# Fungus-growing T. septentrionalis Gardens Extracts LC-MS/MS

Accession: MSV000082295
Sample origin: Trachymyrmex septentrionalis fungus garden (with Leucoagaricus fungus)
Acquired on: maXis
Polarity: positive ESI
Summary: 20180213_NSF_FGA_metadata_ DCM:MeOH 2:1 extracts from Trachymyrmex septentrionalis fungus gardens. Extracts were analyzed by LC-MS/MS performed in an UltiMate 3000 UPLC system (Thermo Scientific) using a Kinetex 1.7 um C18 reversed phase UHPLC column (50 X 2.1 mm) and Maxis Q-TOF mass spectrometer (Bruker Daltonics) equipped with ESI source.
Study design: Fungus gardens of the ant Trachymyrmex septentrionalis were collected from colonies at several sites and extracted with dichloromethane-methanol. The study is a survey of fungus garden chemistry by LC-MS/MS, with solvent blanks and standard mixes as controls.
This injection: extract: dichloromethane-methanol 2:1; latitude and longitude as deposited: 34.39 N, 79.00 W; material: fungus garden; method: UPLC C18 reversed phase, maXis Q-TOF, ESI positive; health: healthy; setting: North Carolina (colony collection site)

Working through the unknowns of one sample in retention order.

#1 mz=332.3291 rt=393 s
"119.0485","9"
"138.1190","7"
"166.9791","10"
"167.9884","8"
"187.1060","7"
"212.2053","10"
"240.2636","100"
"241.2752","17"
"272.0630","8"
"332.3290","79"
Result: Ion formula probably C23H42N+. Some main peaks are unassigned, so the spectrum may be mixed.

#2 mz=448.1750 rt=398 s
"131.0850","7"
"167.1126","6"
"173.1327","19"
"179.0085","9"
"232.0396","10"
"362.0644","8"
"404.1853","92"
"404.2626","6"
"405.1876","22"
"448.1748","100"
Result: Neutral losses: CO2 to 404.1853. Low-mass fragments fit 173.1327 C13H17+. No formula scored well. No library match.

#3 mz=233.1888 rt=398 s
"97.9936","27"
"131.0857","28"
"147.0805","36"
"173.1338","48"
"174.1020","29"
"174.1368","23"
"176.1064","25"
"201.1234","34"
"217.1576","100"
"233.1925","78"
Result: Low-mass fragments fit 173.1338 C13H17+, 131.0857 C10H11+. Tentative formulas, best first: C16H25O+ (score 0.30, explains 33%). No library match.

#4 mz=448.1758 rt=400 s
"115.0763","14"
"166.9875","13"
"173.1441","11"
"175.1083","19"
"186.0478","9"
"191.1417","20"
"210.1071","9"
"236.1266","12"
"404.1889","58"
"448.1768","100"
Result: Neutral losses: CO2 to 404.1889. Low-mass fragments fit 115.0763 C6H11O2+. No formula scored well. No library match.

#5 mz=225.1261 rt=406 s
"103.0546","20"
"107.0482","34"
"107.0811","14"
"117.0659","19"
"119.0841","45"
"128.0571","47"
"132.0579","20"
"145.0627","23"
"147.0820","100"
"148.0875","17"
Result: Ion formula probably C16H17O+. Some main peaks are unassigned, so the spectrum may be mixed.

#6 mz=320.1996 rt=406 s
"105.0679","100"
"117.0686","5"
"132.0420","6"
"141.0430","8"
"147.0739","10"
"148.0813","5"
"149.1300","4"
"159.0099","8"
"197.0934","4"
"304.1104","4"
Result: Ion formula C22H26NO+; adduct and structure open. This scan alone may not settle the call. Some main peaks are unassigned, so the spectrum may be mixed.

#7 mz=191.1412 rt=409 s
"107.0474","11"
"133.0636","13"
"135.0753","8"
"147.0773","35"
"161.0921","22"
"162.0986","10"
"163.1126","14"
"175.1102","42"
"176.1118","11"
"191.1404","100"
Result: No formula scored well. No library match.

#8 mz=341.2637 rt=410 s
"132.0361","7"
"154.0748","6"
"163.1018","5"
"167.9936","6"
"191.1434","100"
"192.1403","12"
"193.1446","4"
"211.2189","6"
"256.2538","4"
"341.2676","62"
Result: Tentative formulas, best first: C19H37N2OS+ (score 0.08, explains 58%). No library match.
